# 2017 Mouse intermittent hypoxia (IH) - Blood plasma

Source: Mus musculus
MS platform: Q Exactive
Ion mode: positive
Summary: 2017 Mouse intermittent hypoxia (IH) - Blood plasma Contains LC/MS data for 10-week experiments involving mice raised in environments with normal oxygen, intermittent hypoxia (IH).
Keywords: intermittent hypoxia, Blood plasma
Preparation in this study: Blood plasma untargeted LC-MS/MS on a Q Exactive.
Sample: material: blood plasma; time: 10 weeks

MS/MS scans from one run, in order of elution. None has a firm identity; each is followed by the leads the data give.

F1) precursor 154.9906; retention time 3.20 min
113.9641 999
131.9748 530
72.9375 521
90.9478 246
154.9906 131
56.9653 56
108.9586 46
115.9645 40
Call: Likely inorganic or metal-containing ion. Estimated probability 0.80.

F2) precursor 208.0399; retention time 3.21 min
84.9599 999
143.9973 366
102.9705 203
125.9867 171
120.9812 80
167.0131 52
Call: Reads as calcium adduct ion (CaC7H10N3O2+). Estimated probability 0.80.

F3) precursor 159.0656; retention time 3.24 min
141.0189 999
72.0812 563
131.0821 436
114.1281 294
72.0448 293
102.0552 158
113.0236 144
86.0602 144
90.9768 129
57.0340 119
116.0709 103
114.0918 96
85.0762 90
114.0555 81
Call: The ion is C7H11O4+. May be an in-source fragment. Much of the strong signal is not assigned to this ion.

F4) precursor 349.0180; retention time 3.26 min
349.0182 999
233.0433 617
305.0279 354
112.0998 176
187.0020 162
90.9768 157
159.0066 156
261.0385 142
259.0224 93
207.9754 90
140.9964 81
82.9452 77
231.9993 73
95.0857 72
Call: Losses from the precursor: CO2 to 305.0279. By mass alone: 95.0857 C7H11+.

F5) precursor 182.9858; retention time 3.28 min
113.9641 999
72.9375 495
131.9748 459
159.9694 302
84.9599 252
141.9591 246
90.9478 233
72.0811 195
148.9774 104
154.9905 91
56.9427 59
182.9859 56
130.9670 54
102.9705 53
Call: Likely inorganic or metal-containing ion. Estimated probability 0.80.

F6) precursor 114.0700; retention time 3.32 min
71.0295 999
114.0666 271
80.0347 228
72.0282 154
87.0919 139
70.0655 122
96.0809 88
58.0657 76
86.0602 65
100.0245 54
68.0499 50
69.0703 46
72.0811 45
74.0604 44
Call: No annotation.

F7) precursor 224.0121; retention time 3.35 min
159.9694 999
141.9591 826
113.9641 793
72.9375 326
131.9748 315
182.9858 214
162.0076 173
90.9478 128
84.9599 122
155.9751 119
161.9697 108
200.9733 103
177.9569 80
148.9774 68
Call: Likely inorganic or metal-containing ion. Estimated probability 0.80.

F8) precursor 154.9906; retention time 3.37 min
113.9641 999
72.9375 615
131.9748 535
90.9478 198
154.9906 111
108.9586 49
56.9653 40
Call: Likely inorganic or metal-containing ion. Estimated probability 0.80.
